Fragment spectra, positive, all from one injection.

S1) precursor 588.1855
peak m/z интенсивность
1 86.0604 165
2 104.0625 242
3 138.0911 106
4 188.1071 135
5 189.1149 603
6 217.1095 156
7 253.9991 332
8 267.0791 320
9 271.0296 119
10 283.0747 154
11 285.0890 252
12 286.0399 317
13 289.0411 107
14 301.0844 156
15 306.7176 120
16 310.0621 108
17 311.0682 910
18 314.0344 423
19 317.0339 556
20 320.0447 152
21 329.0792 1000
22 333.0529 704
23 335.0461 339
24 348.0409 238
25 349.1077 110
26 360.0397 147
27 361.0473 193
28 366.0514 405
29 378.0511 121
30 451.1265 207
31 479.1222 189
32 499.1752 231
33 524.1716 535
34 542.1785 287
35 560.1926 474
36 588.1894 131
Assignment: Formula candidates: C24H34N3O12S+ 0.09. Losses from the precursor: CH2O2 to 542.1785. Low-mass fragments fit 86.0604 C4H8NO+. Eluted at 3.3 min.

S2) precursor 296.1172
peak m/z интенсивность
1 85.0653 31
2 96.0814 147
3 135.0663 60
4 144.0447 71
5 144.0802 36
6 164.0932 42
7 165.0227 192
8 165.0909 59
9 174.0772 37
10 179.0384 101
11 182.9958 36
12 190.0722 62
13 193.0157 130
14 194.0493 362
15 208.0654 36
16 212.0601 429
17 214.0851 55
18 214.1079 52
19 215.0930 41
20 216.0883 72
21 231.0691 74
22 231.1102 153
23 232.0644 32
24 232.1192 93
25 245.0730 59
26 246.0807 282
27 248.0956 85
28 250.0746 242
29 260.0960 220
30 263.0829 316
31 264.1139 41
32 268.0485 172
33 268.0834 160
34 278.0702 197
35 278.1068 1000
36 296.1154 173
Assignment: Best ion formula, uncertain: C12H18N5O2S+. (p = 0.81). Eluted at 3.4 min.

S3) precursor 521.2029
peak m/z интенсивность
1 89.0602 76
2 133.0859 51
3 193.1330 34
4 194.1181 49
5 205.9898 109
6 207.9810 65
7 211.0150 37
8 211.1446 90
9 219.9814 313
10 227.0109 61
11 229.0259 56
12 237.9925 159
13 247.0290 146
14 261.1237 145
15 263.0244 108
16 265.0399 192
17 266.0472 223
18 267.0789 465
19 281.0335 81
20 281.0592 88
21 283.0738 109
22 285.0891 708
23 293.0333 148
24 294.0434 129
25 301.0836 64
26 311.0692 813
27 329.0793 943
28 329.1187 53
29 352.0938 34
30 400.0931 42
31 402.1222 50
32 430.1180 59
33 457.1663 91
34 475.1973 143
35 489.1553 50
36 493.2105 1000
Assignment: Losses from the precursor: CH2O2 to 475.1973. Low-mass fragments fit 133.0859 C6H13O3+, 89.0602 C4H9O2+. Eluted at 3.4 min.

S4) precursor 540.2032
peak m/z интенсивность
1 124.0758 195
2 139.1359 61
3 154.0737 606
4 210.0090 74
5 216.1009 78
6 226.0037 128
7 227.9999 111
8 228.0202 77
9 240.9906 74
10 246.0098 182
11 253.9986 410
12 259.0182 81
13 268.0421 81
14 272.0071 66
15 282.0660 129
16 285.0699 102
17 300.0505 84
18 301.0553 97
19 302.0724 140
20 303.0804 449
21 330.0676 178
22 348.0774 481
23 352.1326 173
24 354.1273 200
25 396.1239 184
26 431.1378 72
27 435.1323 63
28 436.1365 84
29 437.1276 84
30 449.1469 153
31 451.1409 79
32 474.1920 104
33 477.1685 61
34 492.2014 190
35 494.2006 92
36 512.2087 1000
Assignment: Losses from the precursor: CO to 512.2087, CH4S to 492.2014. Low-mass fragments fit 124.0758 C7H10NO+. Eluted at 3.4 min.

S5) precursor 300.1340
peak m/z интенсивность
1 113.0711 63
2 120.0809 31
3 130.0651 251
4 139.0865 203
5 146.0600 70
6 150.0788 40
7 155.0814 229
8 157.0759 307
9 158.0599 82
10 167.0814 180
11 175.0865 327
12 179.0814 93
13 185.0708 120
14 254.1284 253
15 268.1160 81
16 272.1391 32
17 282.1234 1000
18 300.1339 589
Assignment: [M+H]+ of C16H17N3O3; a weak lead is O=C1C2CC3(O)c4ccccc4NC3N2C(=O)C2CCCN12 or something close to it. Class: Indoles and derivatives. (p = 0.52). Eluted at 3.4 min.
Structure candidates for C16H17N3O3 [M+H]+, most likely first: O=C1C2CC3(O)c4ccccc4NC3N2C(=O)C2CCCN12 0.52; other 0.48

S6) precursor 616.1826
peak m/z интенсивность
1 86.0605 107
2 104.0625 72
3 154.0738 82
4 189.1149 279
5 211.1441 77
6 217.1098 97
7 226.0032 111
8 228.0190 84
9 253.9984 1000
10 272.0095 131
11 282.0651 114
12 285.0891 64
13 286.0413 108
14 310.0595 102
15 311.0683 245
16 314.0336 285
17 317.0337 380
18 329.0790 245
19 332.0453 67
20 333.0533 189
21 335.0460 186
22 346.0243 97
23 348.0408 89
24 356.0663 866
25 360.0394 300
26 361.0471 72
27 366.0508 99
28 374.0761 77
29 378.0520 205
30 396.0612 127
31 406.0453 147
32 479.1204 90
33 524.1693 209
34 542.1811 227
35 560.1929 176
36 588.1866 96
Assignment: Losses from the precursor: C2H2O3 to 542.1811. Low-mass fragments fit 86.0605 C4H8NO+. Eluted at 3.3 min.

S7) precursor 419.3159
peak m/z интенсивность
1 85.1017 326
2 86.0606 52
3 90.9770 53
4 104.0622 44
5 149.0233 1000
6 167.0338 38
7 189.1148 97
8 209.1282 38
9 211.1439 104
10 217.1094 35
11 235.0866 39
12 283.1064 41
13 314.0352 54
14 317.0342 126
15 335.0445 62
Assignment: Ion C26H43O4+, likely [M+H]+ of C26H42O4; structure open. This scan alone may not settle the call. (p = 0.75). Eluted at 3.3 min.

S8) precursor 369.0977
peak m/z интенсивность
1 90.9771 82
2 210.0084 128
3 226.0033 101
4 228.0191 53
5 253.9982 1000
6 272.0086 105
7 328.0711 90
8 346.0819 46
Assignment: No annotation. Eluted at 3.5 min.

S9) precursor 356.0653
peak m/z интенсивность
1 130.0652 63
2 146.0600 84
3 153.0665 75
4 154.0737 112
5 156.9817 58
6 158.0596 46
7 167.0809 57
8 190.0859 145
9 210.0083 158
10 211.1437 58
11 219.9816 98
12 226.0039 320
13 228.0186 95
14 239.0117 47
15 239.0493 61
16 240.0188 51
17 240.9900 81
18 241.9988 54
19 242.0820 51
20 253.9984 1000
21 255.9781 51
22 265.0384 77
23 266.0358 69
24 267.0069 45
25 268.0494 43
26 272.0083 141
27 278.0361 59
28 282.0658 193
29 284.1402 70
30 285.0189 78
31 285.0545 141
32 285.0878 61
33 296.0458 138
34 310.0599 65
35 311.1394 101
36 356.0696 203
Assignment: Losses from the precursor: C2H2O3 to 282.0658, C6H10O4 to 210.0083. Low-mass fragments fit 130.0652 C9H8N+. Eluted at 3.4 min.

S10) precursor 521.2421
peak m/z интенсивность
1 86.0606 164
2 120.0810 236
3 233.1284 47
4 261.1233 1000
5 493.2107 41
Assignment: Possibly a dimer of the ion at 261.1233. Low-mass fragments fit 120.0810 C8H10N+, 86.0606 C4H8NO+. Eluted at 3.3 min.

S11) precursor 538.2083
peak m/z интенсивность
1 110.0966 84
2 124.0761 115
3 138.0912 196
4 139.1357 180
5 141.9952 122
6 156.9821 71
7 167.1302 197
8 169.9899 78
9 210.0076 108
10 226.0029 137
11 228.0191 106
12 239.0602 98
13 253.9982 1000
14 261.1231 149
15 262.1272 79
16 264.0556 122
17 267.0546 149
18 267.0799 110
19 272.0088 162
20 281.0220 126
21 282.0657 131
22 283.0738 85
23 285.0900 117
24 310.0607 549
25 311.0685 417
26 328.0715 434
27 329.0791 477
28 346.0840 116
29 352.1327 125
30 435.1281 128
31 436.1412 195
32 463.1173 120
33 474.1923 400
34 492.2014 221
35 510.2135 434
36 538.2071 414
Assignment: Losses from the precursor: CO to 510.2135, CH2O2 to 492.2014, CH2O2 + H2O to 474.1923. Low-mass fragments fit 138.0912 C8H12NO+, 124.0761 C7H10NO+, 110.0966 C7H12N+. Eluted at 3.4 min.

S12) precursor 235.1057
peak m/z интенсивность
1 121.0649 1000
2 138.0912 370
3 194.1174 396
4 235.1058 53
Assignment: Low-mass fragments fit 138.0912 C8H12NO+, 121.0649 C8H9O+. Eluted at 3.5 min.

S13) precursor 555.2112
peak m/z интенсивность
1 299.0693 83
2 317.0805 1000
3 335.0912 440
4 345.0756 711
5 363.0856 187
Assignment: Formula candidates: C32H31N2O7+ 0.22. Eluted at 3.3 min.

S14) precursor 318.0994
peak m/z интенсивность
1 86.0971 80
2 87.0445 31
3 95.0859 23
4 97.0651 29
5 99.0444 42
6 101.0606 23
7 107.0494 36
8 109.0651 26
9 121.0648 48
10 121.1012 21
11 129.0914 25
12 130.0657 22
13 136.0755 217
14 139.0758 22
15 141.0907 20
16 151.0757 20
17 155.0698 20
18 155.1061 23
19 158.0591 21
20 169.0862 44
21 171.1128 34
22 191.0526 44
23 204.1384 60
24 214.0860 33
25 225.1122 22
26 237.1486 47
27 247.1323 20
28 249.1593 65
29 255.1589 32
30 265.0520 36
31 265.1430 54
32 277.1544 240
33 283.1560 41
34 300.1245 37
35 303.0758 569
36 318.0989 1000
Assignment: Best ion formula, uncertain: C12H17N5NaO2S+. Another ion of the same compound would help confirm this. (p = 0.79). Eluted at 3.5 min.

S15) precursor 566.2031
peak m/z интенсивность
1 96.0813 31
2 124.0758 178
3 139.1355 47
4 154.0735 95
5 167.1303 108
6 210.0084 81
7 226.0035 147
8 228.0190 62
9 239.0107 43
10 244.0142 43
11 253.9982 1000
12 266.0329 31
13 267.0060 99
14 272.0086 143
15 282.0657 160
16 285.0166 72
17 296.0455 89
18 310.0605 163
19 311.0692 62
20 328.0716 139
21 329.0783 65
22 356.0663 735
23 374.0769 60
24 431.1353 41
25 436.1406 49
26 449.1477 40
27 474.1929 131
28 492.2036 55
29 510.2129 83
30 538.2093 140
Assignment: Losses from the precursor: CO to 538.2093. Low-mass fragments fit 124.0758 C7H10NO+. Eluted at 3.5 min.

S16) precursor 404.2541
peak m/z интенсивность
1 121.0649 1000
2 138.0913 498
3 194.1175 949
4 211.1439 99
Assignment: Best ion formula, uncertain: C22H34N3O4+. Another ion of the same compound would help confirm this. (p = 0.89). Eluted at 3.4 min.

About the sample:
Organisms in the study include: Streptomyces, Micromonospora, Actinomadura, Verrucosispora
MS platform: Q Exactive
Preparation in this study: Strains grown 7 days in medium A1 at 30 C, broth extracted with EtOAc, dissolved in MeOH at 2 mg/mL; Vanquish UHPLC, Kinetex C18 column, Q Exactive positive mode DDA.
Strain: PTE-039
Material: bacterial culture crude extract
Method: Q Exactive, C18, positive mode
Extract: ethyl acetate
Medium: medium A1
Time: 7 days
Project: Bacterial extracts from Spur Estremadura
